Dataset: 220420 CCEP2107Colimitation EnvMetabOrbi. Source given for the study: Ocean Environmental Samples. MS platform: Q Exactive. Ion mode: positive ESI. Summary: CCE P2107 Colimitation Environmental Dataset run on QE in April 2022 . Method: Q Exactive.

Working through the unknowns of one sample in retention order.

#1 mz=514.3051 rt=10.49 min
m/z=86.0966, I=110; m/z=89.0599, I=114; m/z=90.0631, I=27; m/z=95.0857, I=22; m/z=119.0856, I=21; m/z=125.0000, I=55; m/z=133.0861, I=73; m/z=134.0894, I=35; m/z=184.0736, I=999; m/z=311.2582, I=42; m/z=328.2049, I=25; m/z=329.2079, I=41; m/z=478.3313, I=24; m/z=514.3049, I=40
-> Small ions: 133.0861 C6H13O3+, 89.0599 C4H9O2+, 86.0966 C5H12N+.

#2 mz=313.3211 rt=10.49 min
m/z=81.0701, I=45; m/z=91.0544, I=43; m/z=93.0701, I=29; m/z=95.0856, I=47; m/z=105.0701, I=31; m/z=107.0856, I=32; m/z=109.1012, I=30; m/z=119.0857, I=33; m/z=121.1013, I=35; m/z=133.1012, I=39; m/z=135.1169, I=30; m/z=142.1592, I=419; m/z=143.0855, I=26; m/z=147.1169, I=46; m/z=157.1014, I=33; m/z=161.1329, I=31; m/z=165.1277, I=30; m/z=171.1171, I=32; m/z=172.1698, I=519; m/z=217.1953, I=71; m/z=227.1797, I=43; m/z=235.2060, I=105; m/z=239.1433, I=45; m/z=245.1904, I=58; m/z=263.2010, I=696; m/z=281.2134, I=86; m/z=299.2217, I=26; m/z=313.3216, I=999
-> Ion formula probably C19H41N2O+. This scan alone may not settle the call.

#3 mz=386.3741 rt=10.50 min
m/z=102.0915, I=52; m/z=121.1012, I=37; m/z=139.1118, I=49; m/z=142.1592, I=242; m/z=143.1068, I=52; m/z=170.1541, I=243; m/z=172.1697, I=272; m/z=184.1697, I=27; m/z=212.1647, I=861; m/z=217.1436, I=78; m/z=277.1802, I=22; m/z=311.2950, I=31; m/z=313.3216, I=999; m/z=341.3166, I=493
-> Ion formula probably C22H48N3O2+.
Fragment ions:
102.0915: C5H12NO+
139.1118: C9H15O+
142.1592: C9H20N+
143.1068: C8H15O2+
170.1541: C10H20NO+
172.1697: C10H22NO+
212.1647: C12H22NO2+ (C10H26N2 lost)
313.3216: C19H41N2O+ (C3H7NO lost)
341.3166: C20H41N2O2+ (C2H7N lost)
